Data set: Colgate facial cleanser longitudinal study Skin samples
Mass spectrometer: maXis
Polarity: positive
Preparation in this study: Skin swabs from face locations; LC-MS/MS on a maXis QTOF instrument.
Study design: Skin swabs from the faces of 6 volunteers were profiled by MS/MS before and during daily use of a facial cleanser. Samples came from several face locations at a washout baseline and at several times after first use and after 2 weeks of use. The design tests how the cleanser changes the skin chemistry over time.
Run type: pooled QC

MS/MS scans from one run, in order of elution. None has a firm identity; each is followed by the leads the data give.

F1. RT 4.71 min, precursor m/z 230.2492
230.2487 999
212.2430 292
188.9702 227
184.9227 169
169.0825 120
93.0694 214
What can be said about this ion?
Tentative composition C14H32NO+. This scan alone may not settle the call.

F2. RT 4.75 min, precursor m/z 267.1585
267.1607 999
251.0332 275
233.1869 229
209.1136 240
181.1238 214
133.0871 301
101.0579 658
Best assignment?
Tentative composition C15H23O4+. This scan alone may not settle the call.

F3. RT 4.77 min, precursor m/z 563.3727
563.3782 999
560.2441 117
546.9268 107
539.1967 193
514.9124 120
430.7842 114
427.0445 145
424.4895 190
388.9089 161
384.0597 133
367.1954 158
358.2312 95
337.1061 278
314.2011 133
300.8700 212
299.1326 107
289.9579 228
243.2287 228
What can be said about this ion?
Tentative composition C27H56NaO10+. This ion alone may not settle the call. Some main peaks are unassigned, so the spectrum may be mixed.

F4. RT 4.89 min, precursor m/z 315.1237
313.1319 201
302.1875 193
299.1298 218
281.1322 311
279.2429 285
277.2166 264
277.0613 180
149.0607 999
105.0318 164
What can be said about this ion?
Tentative composition C18H19O5+. This scan alone may not settle the call.

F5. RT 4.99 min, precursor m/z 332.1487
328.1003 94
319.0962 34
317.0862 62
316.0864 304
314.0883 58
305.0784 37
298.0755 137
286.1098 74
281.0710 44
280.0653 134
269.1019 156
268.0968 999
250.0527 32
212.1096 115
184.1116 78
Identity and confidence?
C18H22NO5+; most likely C18H21NO5 as [M+H]+. No structure assigned. Estimated probability 0.80.
Peak assignments: 268.0968: C16H14NO3+ loss of C2H8O2; 184.1116: C13H14N+

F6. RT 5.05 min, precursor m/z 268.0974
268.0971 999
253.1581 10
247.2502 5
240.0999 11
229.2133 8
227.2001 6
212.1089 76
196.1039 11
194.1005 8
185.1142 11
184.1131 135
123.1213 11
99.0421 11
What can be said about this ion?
The ion is C16H14NO3+. This scan alone may not settle the call. Estimated probability 0.92.
Structure candidates, most likely first: Coumarin 343, O=C(O)c1cc2cc3c4c(c2oc1=O)CCCN4CCC3 as [M+H-H2O]+ (30%); Cc1cc(=O)oc2c1c(=O)n1c3c(cccc23)CCC1 as [M+H]+ (3%); none of these (67%)
Peak assignments: 268.0971: C16H14NO3+ precursor; 240.0999: C15H14NO2+ loss of CO; 184.1131: C13H14N+ loss of C3O3

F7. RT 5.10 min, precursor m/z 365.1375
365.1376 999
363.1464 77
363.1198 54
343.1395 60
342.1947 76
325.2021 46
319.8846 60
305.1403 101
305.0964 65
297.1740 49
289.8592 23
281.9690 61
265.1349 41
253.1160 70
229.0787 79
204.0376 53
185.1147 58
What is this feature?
Tentative composition C20H22NaO5+. This ion alone may not settle the call.

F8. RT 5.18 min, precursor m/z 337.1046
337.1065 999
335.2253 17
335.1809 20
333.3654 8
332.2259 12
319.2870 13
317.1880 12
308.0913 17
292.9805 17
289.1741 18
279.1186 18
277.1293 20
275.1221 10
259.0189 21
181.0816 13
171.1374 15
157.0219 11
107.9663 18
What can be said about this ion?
Tentative composition C18H18NaO5+. This ion alone may not settle the call.

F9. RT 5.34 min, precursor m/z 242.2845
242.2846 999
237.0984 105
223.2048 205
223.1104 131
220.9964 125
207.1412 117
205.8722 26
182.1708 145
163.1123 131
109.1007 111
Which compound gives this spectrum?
The ion is C16H36N+. This scan alone may not settle the call.

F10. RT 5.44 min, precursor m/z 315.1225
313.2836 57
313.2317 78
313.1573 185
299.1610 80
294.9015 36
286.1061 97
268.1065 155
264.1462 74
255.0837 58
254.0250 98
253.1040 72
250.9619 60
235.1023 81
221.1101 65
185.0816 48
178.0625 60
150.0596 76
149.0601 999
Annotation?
C18H19O5+; most likely C18H18O5 as [M+H]+. No structure assigned. Estimated probability 0.73.
Peak assignments: 185.0816: C9H13O4+; 149.0601: C9H9O2+

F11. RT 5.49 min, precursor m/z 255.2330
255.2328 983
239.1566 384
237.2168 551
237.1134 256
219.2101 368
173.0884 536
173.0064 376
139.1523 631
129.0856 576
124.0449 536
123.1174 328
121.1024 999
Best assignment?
The ion is C16H31O2+. This scan alone may not settle the call. Some main peaks are unassigned, so the spectrum may be mixed.

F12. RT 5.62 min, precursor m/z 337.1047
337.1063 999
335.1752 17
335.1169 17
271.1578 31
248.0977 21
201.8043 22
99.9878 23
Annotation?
Tentative composition C18H18NaO5+. This ion alone may not settle the call.

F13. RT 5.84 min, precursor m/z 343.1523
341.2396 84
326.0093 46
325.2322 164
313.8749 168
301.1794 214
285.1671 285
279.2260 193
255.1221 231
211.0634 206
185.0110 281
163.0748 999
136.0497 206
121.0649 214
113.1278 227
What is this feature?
Tentative composition C20H23O5+. This scan alone may not settle the call. Some main peaks are unassigned, so the spectrum may be mixed.

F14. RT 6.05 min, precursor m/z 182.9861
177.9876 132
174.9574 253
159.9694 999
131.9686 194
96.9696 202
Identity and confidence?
Likely inorganic or metal-containing ion. This scan alone may not settle the call. Estimated probability 0.73.

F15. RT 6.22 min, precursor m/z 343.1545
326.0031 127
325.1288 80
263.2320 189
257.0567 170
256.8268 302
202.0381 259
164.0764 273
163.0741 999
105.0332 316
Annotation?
The ion is C20H23O5+. This scan alone may not settle the call.

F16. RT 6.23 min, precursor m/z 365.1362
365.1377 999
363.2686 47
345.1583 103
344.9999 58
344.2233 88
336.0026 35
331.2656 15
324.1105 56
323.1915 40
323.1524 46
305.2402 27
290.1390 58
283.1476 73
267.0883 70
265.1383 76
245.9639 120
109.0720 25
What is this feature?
The ion is C20H22NaO5+. This ion alone may not settle the call.

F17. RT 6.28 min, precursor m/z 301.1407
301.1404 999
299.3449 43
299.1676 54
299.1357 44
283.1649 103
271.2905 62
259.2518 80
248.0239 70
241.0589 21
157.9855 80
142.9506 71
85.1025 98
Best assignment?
Tentative composition C16H22NaO4+. This scan alone may not settle the call.

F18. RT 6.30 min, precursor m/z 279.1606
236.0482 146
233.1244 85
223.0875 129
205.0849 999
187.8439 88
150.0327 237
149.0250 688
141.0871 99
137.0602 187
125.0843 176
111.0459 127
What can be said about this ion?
Tentatively Dibutyl phthalate, CCCCOC(=O)c1ccccc1C(=O)OCCCC or a related isomer (C16H22O4, [M+H]+).

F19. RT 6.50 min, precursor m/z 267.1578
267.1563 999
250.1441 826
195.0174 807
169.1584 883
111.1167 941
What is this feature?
Tentative composition C15H23O4+. Estimated probability 0.52.
Structure candidates for C15H22O4 [M+H]+, most likely first: 4-(8-hydroxyoctoxy)benzoic acid, O=C(O)c1ccc(OCCCCCCCCO)cc1 (37%); none of these (63%)
Peak assignments: 267.1563: C15H23O4+ precursor; 169.1584: C11H21O+ loss of C4H2O3; 111.1167: C8H15+

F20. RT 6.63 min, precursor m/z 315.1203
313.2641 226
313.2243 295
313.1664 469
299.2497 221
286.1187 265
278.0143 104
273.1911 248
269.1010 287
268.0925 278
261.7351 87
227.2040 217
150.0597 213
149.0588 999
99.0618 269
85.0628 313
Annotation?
Tentative composition C18H19O5+. This scan alone may not settle the call. Some main peaks are unassigned, so the spectrum may be mixed.

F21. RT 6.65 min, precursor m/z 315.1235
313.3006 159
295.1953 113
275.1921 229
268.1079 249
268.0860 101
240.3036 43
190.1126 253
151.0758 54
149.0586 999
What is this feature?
[M+H]+ of C18H18O5; best candidate, uncertain: Diethylene glycol dibenzoate, O=C(OCCOCCOC(=O)c1ccccc1)c1ccccc1. This scan alone may not settle the call. Estimated probability 0.57.
Structure candidates for C18H18O5 [M+H]+, most likely first: Diethylene glycol dibenzoate, O=C(OCCOCCOC(=O)c1ccccc1)c1ccccc1 (57%); none of these (43%)
Peak assignments: 151.0758: C9H11O2+; 149.0586: C9H9O2+

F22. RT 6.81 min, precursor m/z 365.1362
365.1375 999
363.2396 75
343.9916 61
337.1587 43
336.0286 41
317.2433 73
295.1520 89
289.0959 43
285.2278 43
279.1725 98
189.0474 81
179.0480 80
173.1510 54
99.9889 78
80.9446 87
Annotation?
Tentative composition C20H22NaO5+. This ion alone may not settle the call.

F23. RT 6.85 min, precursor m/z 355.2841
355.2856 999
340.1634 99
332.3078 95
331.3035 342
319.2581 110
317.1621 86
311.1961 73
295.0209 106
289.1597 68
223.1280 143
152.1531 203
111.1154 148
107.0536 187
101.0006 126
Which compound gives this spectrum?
The ion is C21H39O4+. This scan alone may not settle the call.

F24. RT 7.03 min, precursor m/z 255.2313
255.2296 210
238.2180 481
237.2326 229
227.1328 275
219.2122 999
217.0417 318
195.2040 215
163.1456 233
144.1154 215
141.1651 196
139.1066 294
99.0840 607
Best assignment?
C16H31O2+; most likely C16H30O2 as [M+H]+. No structure assigned. Some main peaks are unassigned, so the spectrum may be mixed.

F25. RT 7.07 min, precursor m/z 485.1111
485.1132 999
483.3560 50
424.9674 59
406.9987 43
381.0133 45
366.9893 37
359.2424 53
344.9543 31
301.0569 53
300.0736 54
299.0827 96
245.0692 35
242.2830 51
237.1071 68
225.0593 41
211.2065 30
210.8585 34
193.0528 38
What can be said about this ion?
Tentative composition C23H21F3N2NaO3S+. This ion alone may not settle the call. Estimated probability 0.78.
